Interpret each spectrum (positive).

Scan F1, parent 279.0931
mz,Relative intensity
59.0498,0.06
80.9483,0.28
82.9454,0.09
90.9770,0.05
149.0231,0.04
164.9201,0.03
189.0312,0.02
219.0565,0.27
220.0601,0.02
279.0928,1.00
Composition C18H16OP+; not identified further. A better scan would help confirm this. RT = 193 s

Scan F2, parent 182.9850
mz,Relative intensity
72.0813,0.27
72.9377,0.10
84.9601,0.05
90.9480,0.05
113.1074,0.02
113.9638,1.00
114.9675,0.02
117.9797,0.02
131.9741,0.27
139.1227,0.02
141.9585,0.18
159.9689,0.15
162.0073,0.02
Reads as iron adduct ion (FeC5H7N2O2+). RT = 194 s

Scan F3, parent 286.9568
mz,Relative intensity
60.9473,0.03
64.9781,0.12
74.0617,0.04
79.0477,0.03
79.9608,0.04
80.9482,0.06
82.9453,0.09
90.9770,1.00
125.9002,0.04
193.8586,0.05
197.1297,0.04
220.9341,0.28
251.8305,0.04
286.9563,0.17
Reads as inorganic or metal-containing ion. RT = 194 s

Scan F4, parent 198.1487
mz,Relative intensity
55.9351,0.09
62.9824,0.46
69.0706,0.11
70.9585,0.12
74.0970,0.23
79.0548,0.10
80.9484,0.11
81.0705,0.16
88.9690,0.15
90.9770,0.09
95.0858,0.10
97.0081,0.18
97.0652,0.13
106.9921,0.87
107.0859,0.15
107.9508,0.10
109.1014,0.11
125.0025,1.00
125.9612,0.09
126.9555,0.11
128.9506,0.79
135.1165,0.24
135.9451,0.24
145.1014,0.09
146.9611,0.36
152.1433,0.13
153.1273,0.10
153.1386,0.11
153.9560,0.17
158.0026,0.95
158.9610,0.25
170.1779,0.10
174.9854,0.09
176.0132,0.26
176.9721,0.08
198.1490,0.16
Tentative composition C11H20NO2+. A better scan would help confirm this. Some main peaks are unassigned, so the spectrum may be mixed. RT = 194 s

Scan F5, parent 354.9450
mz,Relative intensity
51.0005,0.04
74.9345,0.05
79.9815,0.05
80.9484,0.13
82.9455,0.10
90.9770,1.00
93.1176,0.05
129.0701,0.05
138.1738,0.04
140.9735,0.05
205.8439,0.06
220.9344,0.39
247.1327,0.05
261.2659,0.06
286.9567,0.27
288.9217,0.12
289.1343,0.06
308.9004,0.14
Reads as inorganic or metal-containing ion. RT = 194 s

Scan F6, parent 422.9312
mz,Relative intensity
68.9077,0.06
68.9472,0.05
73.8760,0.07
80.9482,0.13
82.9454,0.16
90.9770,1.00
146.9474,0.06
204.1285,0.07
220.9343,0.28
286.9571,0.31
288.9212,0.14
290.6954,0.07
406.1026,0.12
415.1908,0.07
Reads as inorganic or metal-containing ion. RT = 194 s

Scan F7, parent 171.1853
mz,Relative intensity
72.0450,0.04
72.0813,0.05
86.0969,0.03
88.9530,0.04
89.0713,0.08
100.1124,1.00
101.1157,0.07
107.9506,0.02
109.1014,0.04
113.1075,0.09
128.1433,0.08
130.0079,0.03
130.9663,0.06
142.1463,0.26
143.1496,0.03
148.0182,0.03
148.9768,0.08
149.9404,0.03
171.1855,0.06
Likely formula C10H22N2 ([M+H]+, ion C10H23N2+). RT = 196 s.
Ranked candidates for C10H22N2 [M+H]+: N,N,N',N'-tetraethylethene-1,2-diamine, CCN(C=CN(CC)CC)CC: 17%; none of these: 83%

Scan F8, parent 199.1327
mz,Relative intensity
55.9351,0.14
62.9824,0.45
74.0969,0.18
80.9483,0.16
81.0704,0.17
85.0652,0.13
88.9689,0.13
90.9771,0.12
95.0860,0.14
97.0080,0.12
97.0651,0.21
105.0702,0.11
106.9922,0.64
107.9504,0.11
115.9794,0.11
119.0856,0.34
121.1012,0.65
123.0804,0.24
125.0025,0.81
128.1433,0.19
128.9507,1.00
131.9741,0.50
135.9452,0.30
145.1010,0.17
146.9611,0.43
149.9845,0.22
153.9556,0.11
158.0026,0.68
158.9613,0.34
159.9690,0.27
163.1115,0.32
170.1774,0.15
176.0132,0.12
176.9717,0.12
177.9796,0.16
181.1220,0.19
Likely formula C11H18O3 ([M+H]+, ion C11H19O3+). Some main peaks are unassigned, so the spectrum may be mixed. RT = 197 s

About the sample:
Source: Homo sapiens
Mass spectrometer: Q Exactive
Run details: material: blood plasma
Project: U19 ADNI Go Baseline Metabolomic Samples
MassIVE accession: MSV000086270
